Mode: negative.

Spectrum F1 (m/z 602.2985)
242.0806[3]
283.2376[11]
301.2169[4]
327.2287[70] <C15H36O5P->
331.2541[2]
520.3260[3]
550.3575[5]
552.3084[100]
Result: Tentatively the lipid LPC 22:6 (C30H50NO7P, [M+Cl]-). Estimated probability 0.56. Retention 3.0 min. CE 30.

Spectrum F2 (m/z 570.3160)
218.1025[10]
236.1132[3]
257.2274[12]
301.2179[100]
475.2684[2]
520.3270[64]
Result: Tentative formulas, best first: C29H49NO8P- (100% of fragment height). Retention 3.0 min. CE 30.

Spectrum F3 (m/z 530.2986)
138.9197[2]
197.9571[5]
255.2323[81] <C16H31O2->
480.3086[67]
494.2267[100]
Result: Ion formula C24H50ClNO7P-; adduct and structure open. Estimated probability 0.94. Retention 3.0 min. CE 30.

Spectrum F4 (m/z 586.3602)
224.0682[2]
311.2950[19] <C20H39O2->
534.3454[5]
536.3690[100]
Result: Probably LPC 20:0, C28H58NO7P, as [M+Cl]-. Estimated probability 0.72. Retention 3.0 min. CE 30.

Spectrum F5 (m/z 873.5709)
436.2800[100] <C21H43NO6P->
Result: Ion formula C42H87N2O12P2-; adduct and structure open. Likely class: Glycerophospholipids. Another ion of the same compound would help confirm this. Estimated probability 0.98. Retention 3.0 min. CE 30.

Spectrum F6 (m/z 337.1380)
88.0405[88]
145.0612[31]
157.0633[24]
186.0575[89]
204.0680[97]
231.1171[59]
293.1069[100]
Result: C16H21N2O6-; most likely C16H22N2O6 as [M-H]-. No structure assigned. Retention 3.0 min. CE 30.

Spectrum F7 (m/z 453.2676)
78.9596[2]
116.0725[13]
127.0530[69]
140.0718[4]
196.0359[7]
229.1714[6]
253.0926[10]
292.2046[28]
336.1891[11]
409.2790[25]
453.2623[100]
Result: Mass differences fit CO2 to 409.2790. Small ions: 140.0718 C7H10NO2-. Retention 3.0 min. CE 30.

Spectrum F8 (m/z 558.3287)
283.2628[37] <C18H35O2->
508.3389[100]
522.2553[15]
Result: Tentatively the lipid LPC 18:0 (C26H54NO7P, [M+Cl]-). Estimated probability 0.66. Retention 3.0 min. CE 30.

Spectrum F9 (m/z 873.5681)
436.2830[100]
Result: Probably LPE O-16:1, C21H44NO6P, as [2M-H]-. Another ion of the same compound would help confirm this. Estimated probability 0.87. Retention 3.0 min. CE 30.

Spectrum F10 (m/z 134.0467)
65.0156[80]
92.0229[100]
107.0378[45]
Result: Ion formula C5H4N5-; adduct and structure open. A better scan would help confirm this. Retention 3.0 min. CE 30.

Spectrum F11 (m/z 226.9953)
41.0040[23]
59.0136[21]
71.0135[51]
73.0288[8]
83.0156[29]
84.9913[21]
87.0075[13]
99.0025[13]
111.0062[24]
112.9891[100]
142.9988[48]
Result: Small ions: 142.9988 C5H3O5-, 73.0288 C3H5O2-, 71.0135 C3H3O2-, 59.0136 C2H3O2-, 41.0040 C2HO-. Retention 3.0 min. CE 30.

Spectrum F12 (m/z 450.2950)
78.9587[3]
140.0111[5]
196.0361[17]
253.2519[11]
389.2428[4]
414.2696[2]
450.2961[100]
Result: Ion formula probably C22H45NO6P-. A better scan would help confirm this. Retention 3.0 min. CE 30.

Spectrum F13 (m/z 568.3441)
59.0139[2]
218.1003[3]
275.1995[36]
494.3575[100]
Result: Tentative formulas, best first: C34H50NO4S- (95% of fragment height). Retention 3.1 min. CE 30.

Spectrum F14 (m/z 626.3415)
283.2410[4] <C21H31->
327.2320[21] <C22H31O2->
552.3083[100] <C29H47NO7P- (loss of C3H6O2)>
Result: Probably LPC 22:6, C30H50NO7P, as [M+CH3COO]-. A better scan would help confirm this. Estimated probability 0.71. Retention 3.1 min. CE 30.

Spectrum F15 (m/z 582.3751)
283.2622[31] <C18H35O2->
508.3384[100] <C25H51NO7P- (loss of C3H6O2)>
Result: Probably LPC 18:0, C26H54NO7P, as [M+CH3COO]-. Estimated probability 0.80. Retention 3.1 min. CE 30.

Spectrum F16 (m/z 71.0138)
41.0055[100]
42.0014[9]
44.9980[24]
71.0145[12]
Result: Ion formula C3H3O2-; adduct and structure open. May be an in-source fragment. Retention 3.1 min. CE 30.

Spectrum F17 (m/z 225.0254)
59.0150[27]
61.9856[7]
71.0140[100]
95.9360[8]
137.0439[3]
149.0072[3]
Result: Tentative formulas, best first: C6H9O9- (42% of fragment height); C7H13O4S2- (42% of fragment height). Retention 3.1 min. CE 30.

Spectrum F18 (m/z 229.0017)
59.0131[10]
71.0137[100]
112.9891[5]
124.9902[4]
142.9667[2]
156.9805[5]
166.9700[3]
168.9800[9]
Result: Tentative formulas, best first: C5H9O8S- (72% of fragment height); C7H6N2O5P- (72% of fragment height). The first would be C5H10O8S as [M-H]-. Assuming C5H9O8S-: fragments: 168.9800 C3H5O6S-, 156.9805 C2H5O6S-, 71.0137 C3H3O2-, 59.0131 C2H3O2-. Retention 3.1 min. CE 30.

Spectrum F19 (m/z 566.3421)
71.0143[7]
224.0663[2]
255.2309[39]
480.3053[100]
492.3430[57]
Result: Tentative formulas, best first: C29H48N3O8- (96% of fragment height). Mass differences fit C2H2O3 to 492.3430. Small ions: 71.0143 C3H3O2-. Retention 3.1 min. CE 30.

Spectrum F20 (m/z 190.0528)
46.9969[100] <CH3S- (loss of C6H9NO3)>
59.0153[6]
84.0453[9] <C4H6NO- (loss of C3H6O2S)>
98.0611[2]
142.0533[2]
148.0375[2]
Result: Tentatively N-acetyl-dl-methionine, CSCCC(NC(C)=O)C(=O)O (C7H13NO3S, [M-H]-). Likely class: Carboxylic acids and derivatives. Estimated probability 0.69. Retention 3.1 min. CE 30.
Structure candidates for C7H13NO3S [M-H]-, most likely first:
- N-acetyl-dl-methionine, CSCCC(NC(C)=O)C(=O)O 0.69
- not listed 0.31

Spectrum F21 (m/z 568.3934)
494.3606[100] <C25H53NO6P- (loss of C3H6O2)>
Result: C28H59NO8P-; most likely C26H56NO6P as [M+CH3COO]-. No structure assigned. Likely class: Glycerophospholipids. A better scan would help confirm this. Estimated probability 0.76. Retention 3.1 min. CE 30.

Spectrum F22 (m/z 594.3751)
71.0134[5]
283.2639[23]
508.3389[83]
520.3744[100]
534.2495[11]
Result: Tentative formulas, best first: C29H57NO9P- (89% of fragment height); C31H52N3O8- (89% of fragment height). Assuming C29H57NO9P-: fragments: 520.3744 C27H55NO6P-, 508.3389 C25H51NO7P-, 283.2639 C18H35O2-, 71.0134 C3H3O2-. Mass differences fit C2H2O3 to 520.3744. Retention 3.1 min. CE 30.

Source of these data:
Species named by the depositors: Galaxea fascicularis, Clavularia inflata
MS platform: ABI Sciex 6600 TripleTOF
Material: whole coral holobiont
Time: 72 h
Method: HILIC, negative mode
Treatment: heat stress (33 °C)
This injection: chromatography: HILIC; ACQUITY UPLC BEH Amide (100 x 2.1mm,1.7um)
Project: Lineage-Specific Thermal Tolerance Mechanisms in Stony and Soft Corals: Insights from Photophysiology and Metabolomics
